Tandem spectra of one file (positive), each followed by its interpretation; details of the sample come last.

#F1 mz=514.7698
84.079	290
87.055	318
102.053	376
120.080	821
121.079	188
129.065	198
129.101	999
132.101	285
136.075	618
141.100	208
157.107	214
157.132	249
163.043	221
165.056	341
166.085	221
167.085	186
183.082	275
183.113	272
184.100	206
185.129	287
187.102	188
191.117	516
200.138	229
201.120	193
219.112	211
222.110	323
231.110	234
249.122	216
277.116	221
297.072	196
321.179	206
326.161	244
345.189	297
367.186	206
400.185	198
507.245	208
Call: Fragments with one fitting formula: 87.055 C3H7N2O+, 84.079 C5H10N+. Often a marker: 84.079 (lysine or pipecolate immonium); isomers are possible. Retention 318 s.

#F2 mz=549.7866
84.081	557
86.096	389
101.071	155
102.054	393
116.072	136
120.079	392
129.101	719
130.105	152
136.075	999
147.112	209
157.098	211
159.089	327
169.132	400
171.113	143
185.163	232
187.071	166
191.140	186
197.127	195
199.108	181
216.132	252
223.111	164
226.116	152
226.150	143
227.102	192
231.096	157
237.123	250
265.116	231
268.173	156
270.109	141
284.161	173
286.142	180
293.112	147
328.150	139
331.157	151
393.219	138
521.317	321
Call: Fragments with one fitting formula: 102.054 C4H8NO2+, 101.071 C4H9N2O+, 86.096 C5H12N+, 84.081 C5H10N+. Often a marker: 86.096 (leucine or isoleucine immonium), 84.081 (lysine or pipecolate immonium); isomers are possible. Retention 305 s.

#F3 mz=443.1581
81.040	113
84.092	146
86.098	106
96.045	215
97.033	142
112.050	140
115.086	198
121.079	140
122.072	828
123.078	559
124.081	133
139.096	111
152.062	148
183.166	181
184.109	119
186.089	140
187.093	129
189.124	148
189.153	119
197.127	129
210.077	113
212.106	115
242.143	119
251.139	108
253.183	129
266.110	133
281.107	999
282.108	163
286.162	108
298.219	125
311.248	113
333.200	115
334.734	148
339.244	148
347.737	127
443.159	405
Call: Precursor loses C6H10O5 to 281.107. Fragments with one fitting formula: 115.086 C5H11N2O+. Retention 216 s.

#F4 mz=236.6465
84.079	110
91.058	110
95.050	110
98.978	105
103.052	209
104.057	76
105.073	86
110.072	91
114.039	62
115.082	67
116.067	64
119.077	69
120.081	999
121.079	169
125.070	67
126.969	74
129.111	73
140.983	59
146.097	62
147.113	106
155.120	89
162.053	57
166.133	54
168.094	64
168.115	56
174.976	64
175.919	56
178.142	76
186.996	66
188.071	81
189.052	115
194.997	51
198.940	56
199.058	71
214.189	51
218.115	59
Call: No annotation. Retention 122 s.

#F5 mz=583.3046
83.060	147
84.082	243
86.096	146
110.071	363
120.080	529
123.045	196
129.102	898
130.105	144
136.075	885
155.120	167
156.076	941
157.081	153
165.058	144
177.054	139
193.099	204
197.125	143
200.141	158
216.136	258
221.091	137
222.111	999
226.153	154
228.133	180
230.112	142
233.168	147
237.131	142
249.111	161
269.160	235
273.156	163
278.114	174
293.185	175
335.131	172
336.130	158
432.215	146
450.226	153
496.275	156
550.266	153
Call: Fragments with one fitting formula: 86.096 C5H12N+, 84.082 C5H10N+, 83.060 C4H7N2+. Often a marker: 84.082 (lysine or pipecolate immonium); isomers are possible. Retention 290 s.

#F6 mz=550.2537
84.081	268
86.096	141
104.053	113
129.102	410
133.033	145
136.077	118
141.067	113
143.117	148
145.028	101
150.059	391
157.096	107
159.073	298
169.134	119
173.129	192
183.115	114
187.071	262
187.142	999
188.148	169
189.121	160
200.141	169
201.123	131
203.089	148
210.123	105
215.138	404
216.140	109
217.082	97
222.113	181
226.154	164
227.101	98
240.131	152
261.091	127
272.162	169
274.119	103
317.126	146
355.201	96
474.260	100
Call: C22H40N5O9S+; most likely C22H39N5O9S as [M+H]+. No structure assigned. This scan alone may not settle the call. (p = 0.92). Retention 272 s.
Assigned peaks: 84.081 = C5H10N+; 86.096 = C5H12N+; 104.053 = C4H10NS+; 133.033 = C5H9O2S+; 136.077 = C8H10NO+; 143.117 = C7H15N2O+; 145.028 = C9H5O2+; 150.059 = C5H12NO2S+; 169.134 = C9H17N2O+; 173.129 = C8H17N2O2+; 187.071 = C7H11N2O4+; 201.123 = C9H17N2O3+; 203.089 = C13H15S+; 210.123 = C10H16N3O2+; 215.138 = C10H19N2O3+; 217.082 = C8H13N2O5+; 222.113 = C12H16NO3+; 226.154 = C11H20N3O2+; 240.131 = C6H18N5O5+

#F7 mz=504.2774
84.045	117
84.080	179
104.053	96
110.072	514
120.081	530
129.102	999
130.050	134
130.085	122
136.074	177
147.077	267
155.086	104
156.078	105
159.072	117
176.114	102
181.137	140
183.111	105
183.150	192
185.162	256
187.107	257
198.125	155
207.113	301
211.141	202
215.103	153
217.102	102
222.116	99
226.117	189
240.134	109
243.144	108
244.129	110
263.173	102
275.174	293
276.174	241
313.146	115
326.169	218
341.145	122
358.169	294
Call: Fragments with one fitting formula: 155.086 C12H11+, 130.050 C5H8NO3+, 84.080 C5H10N+, 84.045 C4H6NO+. Often a marker: 84.080 (lysine or pipecolate immonium); isomers are possible. Retention 296 s.

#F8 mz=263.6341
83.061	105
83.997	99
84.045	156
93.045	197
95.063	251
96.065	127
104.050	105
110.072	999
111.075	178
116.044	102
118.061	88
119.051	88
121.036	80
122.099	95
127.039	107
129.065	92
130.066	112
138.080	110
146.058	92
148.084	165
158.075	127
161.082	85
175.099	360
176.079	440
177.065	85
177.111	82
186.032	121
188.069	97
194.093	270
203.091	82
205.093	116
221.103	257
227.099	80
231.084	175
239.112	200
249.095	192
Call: No annotation. Retention 162 s.

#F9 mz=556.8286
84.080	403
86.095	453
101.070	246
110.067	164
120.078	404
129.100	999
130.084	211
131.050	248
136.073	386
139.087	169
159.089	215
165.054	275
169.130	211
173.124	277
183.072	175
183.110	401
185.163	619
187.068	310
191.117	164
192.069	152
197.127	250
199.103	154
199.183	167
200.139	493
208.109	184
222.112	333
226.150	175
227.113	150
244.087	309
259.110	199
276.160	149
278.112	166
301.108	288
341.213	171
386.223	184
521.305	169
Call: Fragments with one fitting formula: 101.070 C4H9N2O+, 86.095 C5H12N+, 84.080 C5H10N+. Often a marker: 86.095 (leucine or isoleucine immonium), 84.080 (lysine or pipecolate immonium); isomers are possible. Retention 304 s.

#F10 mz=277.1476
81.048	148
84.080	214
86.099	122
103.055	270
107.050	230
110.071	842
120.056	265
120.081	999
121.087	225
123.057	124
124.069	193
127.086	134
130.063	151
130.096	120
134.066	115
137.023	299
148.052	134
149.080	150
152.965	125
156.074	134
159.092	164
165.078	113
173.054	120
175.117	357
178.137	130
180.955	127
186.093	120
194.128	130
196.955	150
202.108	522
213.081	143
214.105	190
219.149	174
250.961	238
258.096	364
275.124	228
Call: Fragments with one fitting formula: 173.054 C6H9N2O4+, 103.055 C8H7+, 84.080 C5H10N+. Often a marker: 84.080 (lysine or pipecolate immonium); isomers are possible. Retention 251 s.

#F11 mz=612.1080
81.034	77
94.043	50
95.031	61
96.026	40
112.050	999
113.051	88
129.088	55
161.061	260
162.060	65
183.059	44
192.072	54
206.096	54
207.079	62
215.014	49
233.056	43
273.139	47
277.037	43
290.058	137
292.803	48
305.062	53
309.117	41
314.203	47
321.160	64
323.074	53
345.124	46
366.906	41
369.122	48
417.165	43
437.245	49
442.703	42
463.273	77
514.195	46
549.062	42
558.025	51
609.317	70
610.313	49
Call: Best ion formula, uncertain: C19H28N5O14P2+. (p = 0.58). Retention 203 s.
Possible structures for C19H27N5O14P2 [M+H]+ (probability): Cc1cn(C2CC(O)C(COP(=O)(O)OC3CC(n4ccc(N)nc4=O)OC3COP(=O)(O)O)O2)c(=O)[nH]c1=O 0.10; Cc1cn(C2CC(O)C(COP(=O)(O)OP(=O)(O)OCC3OC(n4ccc(N)nc4=O)CC3O)O2)c(=O)[nH]c1=O 0.04; Cc1cn(C2CC(OP(=O)(O)OCC3OC(n4ccc(N)nc4=O)CC3OP(=O)(O)O)C(CO)O2)c(=O)[nH]c1=O 0.03; something else 0.83
Assigned peaks: 81.034 = C5H5O+; 112.050 = C4H6N3O+

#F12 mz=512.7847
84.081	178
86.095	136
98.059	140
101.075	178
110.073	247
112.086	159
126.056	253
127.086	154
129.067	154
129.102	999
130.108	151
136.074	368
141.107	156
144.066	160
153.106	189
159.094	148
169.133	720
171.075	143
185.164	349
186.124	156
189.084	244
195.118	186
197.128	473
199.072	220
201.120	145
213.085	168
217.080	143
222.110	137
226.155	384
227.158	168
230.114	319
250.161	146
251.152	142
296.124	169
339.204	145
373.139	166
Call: Fragments with one fitting formula: 86.095 C5H12N+, 84.081 C5H10N+. Often a marker: 84.081 (lysine or pipecolate immonium); isomers are possible. Retention 273 s.

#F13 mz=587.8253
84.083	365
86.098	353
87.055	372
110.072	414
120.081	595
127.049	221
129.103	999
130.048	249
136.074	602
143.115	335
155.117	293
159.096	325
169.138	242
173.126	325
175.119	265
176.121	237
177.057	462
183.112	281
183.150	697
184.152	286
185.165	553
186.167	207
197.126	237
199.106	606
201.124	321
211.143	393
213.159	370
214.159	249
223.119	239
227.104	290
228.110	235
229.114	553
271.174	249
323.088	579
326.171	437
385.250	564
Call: Fragments with one fitting formula: 87.055 C3H7N2O+, 86.098 C5H12N+. Often a marker: 86.098 (leucine or isoleucine immonium); isomers are possible. Retention 308 s.

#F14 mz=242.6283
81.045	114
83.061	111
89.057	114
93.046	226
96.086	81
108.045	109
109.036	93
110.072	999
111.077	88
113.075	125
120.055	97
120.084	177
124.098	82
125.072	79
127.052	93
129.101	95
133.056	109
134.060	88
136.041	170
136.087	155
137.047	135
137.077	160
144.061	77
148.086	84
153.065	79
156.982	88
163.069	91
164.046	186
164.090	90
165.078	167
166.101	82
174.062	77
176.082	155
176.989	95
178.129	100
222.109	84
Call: No annotation. Retention 113 s.

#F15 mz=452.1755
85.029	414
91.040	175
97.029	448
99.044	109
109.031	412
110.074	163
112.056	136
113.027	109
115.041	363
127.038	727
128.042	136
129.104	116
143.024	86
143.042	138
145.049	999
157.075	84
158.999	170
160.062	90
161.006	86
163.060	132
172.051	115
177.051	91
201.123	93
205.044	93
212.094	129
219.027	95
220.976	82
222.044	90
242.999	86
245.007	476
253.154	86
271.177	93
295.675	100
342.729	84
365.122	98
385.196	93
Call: Best ion formula, uncertain: C18H30NO12+. (p = 0.80). Retention 81 s.
Assigned peaks: 85.029 = C4H5O2+; 91.040 = C3H7O3+; 97.029 = C5H5O2+; 99.044 = C5H7O2+; 127.038 = C6H7O3+; 145.049 = C6H9O4+; 160.062 = C6H10NO4+; 163.060 = C6H11O5+; 212.094 = C10H14NO4+; 220.976 = C2H5O12+; 242.999 = C5H7O11+

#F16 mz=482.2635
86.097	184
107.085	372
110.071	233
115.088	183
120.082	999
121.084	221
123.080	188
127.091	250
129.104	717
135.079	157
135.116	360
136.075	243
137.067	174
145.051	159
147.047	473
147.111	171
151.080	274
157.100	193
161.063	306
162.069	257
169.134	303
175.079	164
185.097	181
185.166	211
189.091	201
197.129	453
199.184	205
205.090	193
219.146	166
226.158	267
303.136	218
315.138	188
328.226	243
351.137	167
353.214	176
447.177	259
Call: Fragments with one fitting formula: 115.088 C5H11N2O+, 86.097 C5H12N+. Often a marker: 86.097 (leucine or isoleucine immonium); isomers are possible. Retention 287 s.

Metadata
Sample origin: Solanum tuberosum
Acquired on: maXis Impact
Material: potato tuber
Treatment: Steamed
Method: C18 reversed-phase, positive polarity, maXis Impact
Strain: Russet Burbank
Flesh color: White
Study: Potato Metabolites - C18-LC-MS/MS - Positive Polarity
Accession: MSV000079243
